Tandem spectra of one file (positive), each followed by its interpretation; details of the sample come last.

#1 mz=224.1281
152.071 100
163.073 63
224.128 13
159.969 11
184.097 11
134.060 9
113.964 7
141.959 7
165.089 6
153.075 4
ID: Best ion formula, uncertain: C12H18NO3+. Estimated probability 0.74. It comes off at 179 s.
Peak assignments: 224.128 C12H18NO3+ (precursor); 184.097 C9H14NO3+; 152.071 C8H10NO2+; 134.060 C8H8NO+

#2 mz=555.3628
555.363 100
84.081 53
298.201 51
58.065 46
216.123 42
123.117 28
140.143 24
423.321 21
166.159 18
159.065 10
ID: C29H51N2O8+; most likely C29H50N2O8 as [M+H]+. No structure assigned. Estimated probability 0.90. It comes off at 179 s.
Peak assignments: 555.363 C29H51N2O8+ (precursor); 423.321 C24H43N2O4+; 298.201 C16H28NO4+; 216.123 C10H18NO4+; 166.159 C11H20N+; 159.065 C7H11O4+; 140.143 C9H18N+; 123.117 C9H15+; 84.081 C5H10N+; 58.065 C3H8N+

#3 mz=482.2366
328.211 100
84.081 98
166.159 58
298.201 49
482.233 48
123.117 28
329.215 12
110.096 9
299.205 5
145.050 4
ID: C22H37NNaO9+; most likely C22H37NO9 as [M+Na]+. No structure assigned. This ion alone may not settle the call. Estimated probability 0.78. It comes off at 179 s.
Peak assignments: 482.233 C22H37NNaO9+ (precursor); 328.211 C17H30NO5+; 298.201 C16H28NO4+; 166.159 C11H20N+; 145.050 C6H9O4+; 123.117 C9H15+; 110.096 C7H12N+; 84.081 C5H10N+

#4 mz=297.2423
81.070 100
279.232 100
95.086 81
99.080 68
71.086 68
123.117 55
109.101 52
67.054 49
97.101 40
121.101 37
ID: Losses from the precursor: H2O to 279.232. Small ions: 123.117 C9H15+, 121.101 C9H13+, 109.101 C8H13+, 99.080 C6H11O+, 97.101 C7H13+, 95.086 C7H11+, 81.070 C6H9+, 71.086 C5H11+, 67.054 C5H7+. No confident formula. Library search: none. It comes off at 179 s.

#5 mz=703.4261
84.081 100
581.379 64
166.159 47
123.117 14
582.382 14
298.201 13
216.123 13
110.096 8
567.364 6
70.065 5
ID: Small ions: 166.159 C11H20N+, 123.117 C9H15+, 110.096 C7H12N+, 84.081 C5H10N+, 70.065 C4H8N+. Commonly read as 84.081 (lysine or pipecolate immonium), though other structures fit. No confident formula. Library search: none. It comes off at 179 s.

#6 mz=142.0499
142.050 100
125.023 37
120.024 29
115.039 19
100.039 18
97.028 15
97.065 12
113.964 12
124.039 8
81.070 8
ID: Composition C6H8NO3+; not identified further. A better scan would help confirm this. Estimated probability 0.97. It comes off at 181 s.
Peak assignments: 142.050 C6H8NO3+ (precursor); 125.023 C6H5O3+; 124.039 C6H6NO2+; 115.039 C5H7O3+; 100.039 C4H6NO2+; 97.028 C5H5O2+

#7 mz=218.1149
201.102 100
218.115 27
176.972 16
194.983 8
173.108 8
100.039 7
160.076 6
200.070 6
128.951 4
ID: Composition C11H17NNaO2+; not identified further. This ion alone may not settle the call. Some main peaks are unassigned, so the spectrum may be mixed. It comes off at 182 s.

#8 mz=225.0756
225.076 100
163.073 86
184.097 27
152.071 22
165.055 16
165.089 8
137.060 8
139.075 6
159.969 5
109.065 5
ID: Composition C11H13O5+; not identified further. A better scan would help confirm this. Some main peaks are unassigned, so the spectrum may be mixed. It comes off at 182 s.

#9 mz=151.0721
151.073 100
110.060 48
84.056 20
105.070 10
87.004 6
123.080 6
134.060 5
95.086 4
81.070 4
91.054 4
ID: Small ions: 110.060 C6H8NO+, 95.086 C7H11+, 84.056 C3H6N3+, 81.070 C6H9+. No confident formula. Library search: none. It comes off at 182 s.

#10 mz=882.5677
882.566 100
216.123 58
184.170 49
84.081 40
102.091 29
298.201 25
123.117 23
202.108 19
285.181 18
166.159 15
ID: Small ions: 166.159 C11H20N+, 123.117 C9H15+, 102.091 C5H12NO+, 84.081 C5H10N+. Commonly read as 84.081 (lysine or pipecolate immonium), though other structures fit. No confident formula. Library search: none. It comes off at 183 s.

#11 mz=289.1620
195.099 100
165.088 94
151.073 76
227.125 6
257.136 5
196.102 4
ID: Tentatively COCN(CO)c1nc(N)nc(N(COC)COC)n1 (C10H20N6O4, [M+H]+). Class: Organooxygen compounds. Estimated probability 0.50. It comes off at 183 s.
Peak assignments: 257.136 C9H17N6O3+; 227.125 C8H15N6O2+; 195.099 C7H11N6O+
Candidates for C10H20N6O4 [M+H]+, with the chance of each: COCN(CO)c1nc(N)nc(N(COC)COC)n1 0.50; COCNc1nc(NCOC)nc(N(CO)COC)n1 0.13; something else 0.37

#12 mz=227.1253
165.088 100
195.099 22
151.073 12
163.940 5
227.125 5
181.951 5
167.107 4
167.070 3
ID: Best ion formula, uncertain: C10H20NaO4+. This ion alone may not settle the call. Estimated probability 0.86. It comes off at 183 s.
Peak assignments: 227.125 C10H20NaO4+ (precursor); 195.099 C9H16NaO3+; 165.088 C8H14NaO2+; 151.073 C7H12NaO2+

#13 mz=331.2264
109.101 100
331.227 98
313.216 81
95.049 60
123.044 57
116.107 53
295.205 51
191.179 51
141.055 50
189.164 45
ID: C21H31O3+; most likely C21H30O3 as [M+H]+. No structure assigned. Class: Prenol lipids. Estimated probability 0.85. It comes off at 184 s.
Peak assignments: 331.227 C21H31O3+ (precursor); 313.216 C21H29O2+; 295.205 C21H27O+; 191.179 C14H23+; 189.164 C14H21+; 141.055 C7H9O3+; 123.044 C7H7O2+; 109.101 C8H13+; 95.049 C6H7O+

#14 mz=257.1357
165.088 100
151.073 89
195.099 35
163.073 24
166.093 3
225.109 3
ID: Best ion formula, uncertain: C9H17N6O3+. Estimated probability 0.64. It comes off at 184 s.
Peak assignments: 195.099 C7H11N6O+; 165.088 C6H9N6+; 163.073 C6H7N6+
Candidates for C9H16N6O3 [M+H]+, with the chance of each: COCNc1nc(NCC=O)nc(NCOC)n1 0.11; N-[4,6-bis(methoxymethylamino)-1,3,5-triazin-2-yl]acetamide, COCNc1nc(NCOC)nc(NC(C)=O)n1 0.05; something else 0.84

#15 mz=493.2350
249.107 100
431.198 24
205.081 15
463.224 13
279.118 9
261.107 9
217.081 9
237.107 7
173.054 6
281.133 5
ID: Losses from the precursor: CH2O to 463.224. No confident formula. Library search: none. It comes off at 186 s.

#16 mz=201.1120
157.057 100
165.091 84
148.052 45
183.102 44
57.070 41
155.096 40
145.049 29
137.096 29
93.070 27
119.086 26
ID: C10H17O4+; most likely C10H16O4 as [M+H]+. No structure assigned. It comes off at 187 s.

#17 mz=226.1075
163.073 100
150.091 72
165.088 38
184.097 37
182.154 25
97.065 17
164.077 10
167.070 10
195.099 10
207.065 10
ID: C11H16NO4+; most likely C11H15NO4 as [M+H]+. No structure assigned. Some main peaks are unassigned, so the spectrum may be mixed. It comes off at 187 s.

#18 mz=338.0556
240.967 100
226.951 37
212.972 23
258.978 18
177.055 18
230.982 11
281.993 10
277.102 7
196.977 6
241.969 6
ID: Reads as inorganic or metal-containing ion. Estimated probability 0.80. It comes off at 188 s.

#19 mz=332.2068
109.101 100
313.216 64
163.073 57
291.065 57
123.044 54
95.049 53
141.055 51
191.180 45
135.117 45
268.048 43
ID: C16H30NO6+; most likely C16H26O6 as [M+NH4]+. No structure assigned. A better scan would help confirm this. Estimated probability 0.78. It comes off at 190 s.
Peak assignments: 191.180 C14H23+; 141.055 C7H9O3+; 135.117 C10H15+; 123.044 C7H7O2+; 109.101 C8H13+; 95.049 C6H7O+

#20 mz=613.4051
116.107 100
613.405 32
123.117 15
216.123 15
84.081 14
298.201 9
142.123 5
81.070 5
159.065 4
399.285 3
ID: C32H57N2O9+; most likely C32H56N2O9 as [M+H]+. No structure assigned. Estimated probability 0.78. It comes off at 190 s.
Peak assignments: 613.405 C32H57N2O9+ (precursor); 298.201 C16H28NO4+; 216.123 C10H18NO4+; 142.123 C8H16NO+; 123.117 C9H15+; 116.107 C6H14NO+; 84.081 C5H10N+; 81.070 C6H9+

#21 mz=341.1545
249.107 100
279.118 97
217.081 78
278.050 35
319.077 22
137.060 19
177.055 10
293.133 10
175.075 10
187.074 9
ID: C11H22N6NaO5+; most likely C11H22N6O5 as [M+Na]+. No structure assigned. Estimated probability 0.73. It comes off at 191 s.
Peak assignments: 293.133 C10H18N6NaO3+; 279.118 C9H16N6NaO3+; 249.107 C8H14N6NaO2+
Candidates for C11H22N6O5 [M+Na]+, with the chance of each: COCNc1nc(N(CO)COC)nc(N(CO)COC)n1 0.20; COCN(CO)c1nc(NCO)nc(N(COC)COC)n1 0.17; something else 0.63

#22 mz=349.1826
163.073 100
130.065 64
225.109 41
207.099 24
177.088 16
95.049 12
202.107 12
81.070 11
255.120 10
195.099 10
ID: Best ion formula, uncertain: C12H25N6O6+. A better scan would help confirm this. Estimated probability 0.71. It comes off at 191 s.
Peak assignments: 255.120 C9H15N6O3+; 202.107 C9H16NO4+; 177.088 C7H9N6+; 163.073 C6H7N6+; 130.065 C9H8N+; 95.049 C6H7O+; 81.070 C6H9+
Candidates for C12H24N6O6 [M+H]+, with the chance of each: COCN(CO)c1nc(N(CO)COC)nc(N(CO)COC)n1 0.16; COCN(CO)c1nc(N(CO)CO)nc(N(COC)COC)n1 0.08; something else 0.76

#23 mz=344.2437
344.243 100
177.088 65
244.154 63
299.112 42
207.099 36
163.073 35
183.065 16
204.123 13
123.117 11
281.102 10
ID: Best ion formula, uncertain: C18H34NO5+. A better scan would help confirm this. It comes off at 191 s.

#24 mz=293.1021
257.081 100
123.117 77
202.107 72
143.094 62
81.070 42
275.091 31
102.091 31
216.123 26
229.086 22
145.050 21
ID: Losses from the precursor: H2O to 275.091, 2 H2O to 257.081, CH2O2 + H2O to 229.086. Small ions: 145.050 C6H9O4+, 123.117 C9H15+, 102.091 C5H12NO+, 81.070 C6H9+. No confident formula. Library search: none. It comes off at 193 s.

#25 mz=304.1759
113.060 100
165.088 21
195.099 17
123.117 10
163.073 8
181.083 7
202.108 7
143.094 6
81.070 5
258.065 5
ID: Tentatively C=C(C)C(=O)OCCOCCOCCOC(=O)C(=C)C (C14H22O6, [M+NH4]+). Estimated probability 0.57. It comes off at 194 s.
Peak assignments: 202.108 C9H16NO4+; 123.117 C9H15+; 113.060 C6H9O2+; 81.070 C6H9+
Candidates for C14H22O6 [M+NH4]+, with the chance of each: C=C(C)C(=O)OCCOCCOCCOC(=O)C(=C)C 0.57; C=C(C)C(=O)OCCOC(C)OCCOC(=O)C(=C)C 0.03; something else 0.40

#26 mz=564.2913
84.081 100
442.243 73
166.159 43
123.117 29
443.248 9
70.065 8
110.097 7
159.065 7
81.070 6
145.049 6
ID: Best ion formula, uncertain: C28H42N3O9+. Estimated probability 0.51. It comes off at 195 s.
Peak assignments: 442.243 C22H36NO8+; 166.159 C11H20N+; 159.065 C7H11O4+; 145.049 C6H9O4+; 123.117 C9H15+; 110.097 C7H12N+; 84.081 C5H10N+; 81.070 C6H9+; 70.065 C4H8N+

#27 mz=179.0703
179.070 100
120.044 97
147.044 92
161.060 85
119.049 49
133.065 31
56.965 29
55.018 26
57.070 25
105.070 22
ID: Composition C10H11O3+; not identified further. Estimated probability 1.00. It comes off at 196 s.
Peak assignments: 179.070 C10H11O3+ (precursor); 161.060 C10H9O2+; 147.044 C9H7O2+; 133.065 C9H9O+; 119.049 C8H7O+; 105.070 C8H9+; 55.018 C3H3O+

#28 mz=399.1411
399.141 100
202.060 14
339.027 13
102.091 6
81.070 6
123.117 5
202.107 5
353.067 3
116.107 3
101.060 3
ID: Small ions: 123.117 C9H15+, 116.107 C6H14NO+, 102.091 C5H12NO+, 101.060 C5H9O2+, 81.070 C6H9+. No confident formula. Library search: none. It comes off at 197 s.

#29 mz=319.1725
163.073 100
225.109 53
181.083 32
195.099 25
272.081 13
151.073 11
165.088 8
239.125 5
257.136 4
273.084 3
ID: [M+H]+ of C11H22N6O5; a weak lead is COCN(CO)c1nc(NCO)nc(N(COC)COC)n1 or something close to it. Estimated probability 0.52. It comes off at 197 s.
Peak assignments: 257.136 C9H17N6O3+; 239.125 C9H15N6O2+; 225.109 C8H13N6O2+; 165.088 C6H9N6+; 163.073 C6H7N6+
Candidates for C11H22N6O5 [M+H]+, with the chance of each: COCN(CO)c1nc(NCO)nc(N(COC)COC)n1 0.30; COCNc1nc(N(CO)COC)nc(N(CO)COC)n1 0.24; something else 0.46

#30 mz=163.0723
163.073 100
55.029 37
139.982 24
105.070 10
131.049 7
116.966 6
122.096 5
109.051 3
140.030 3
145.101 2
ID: Small ions: 109.051 C4H5N4+, 55.029 C2H3N2+. No confident formula. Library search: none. It comes off at 198 s.

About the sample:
Instrument: Q Exactive
Method: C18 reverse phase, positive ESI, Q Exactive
Run type: blank
Dataset: Chemical and Genetic Fungal Diversity
